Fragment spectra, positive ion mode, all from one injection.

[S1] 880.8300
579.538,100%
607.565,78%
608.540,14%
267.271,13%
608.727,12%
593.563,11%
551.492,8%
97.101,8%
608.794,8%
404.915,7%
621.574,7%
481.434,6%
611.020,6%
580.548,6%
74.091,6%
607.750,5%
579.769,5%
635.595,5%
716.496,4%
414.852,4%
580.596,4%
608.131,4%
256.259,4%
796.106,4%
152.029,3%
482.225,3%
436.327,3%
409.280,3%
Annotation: The ion is C55H110NO6+. RT = 11.7 min

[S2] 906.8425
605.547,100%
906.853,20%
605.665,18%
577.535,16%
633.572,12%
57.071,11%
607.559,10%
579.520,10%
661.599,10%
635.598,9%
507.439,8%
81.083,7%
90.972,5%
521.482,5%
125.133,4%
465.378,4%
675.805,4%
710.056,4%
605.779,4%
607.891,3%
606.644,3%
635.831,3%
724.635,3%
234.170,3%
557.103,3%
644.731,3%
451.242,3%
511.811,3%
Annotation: Ion C57H112NO6+, likely [M+NH4]+ of C57H108O6; structure open. Likely class: Glycerolipids. A better scan would help confirm this. RT = 11.7 min.
Fragment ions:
- 125.133 C9H17+
- 507.439 C32H59O4+
- 605.547 C39H73O4+
- 635.598 C41H79O4+
- 906.853 precursor

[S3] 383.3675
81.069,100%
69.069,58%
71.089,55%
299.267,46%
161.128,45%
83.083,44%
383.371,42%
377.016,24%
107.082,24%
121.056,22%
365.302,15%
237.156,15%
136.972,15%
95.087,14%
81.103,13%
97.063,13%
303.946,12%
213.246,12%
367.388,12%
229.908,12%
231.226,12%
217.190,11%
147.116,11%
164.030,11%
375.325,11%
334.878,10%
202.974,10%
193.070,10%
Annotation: Tentative composition C28H47+. Some main peaks are unassigned, so the spectrum may be mixed. RT = 12.0 min

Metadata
Preparation in this study: Urine frozen at -80 C; analysed by Q-TOF LC-MS/MS in positive mode; pooled group samples injected at two volumes.
Study design: Urine metabolomics of patients with minimal change disease and focal segmental glomerulosclerosis compared with healthy controls, to understand glomerular disease pathophysiology. These runs are pooled urine samples per group acquired for MS/MS in positive mode.
Run type: pooled QC
Method: Q-TOF LC-MS/MS positive mode
Project: Metabolomics Workbench ST000329 - GNPS - Minimal change disease and focal segmental sclerosis in urine
Keywords: Metabolomics Workbench, ST000329, Metabolomics
MassIVE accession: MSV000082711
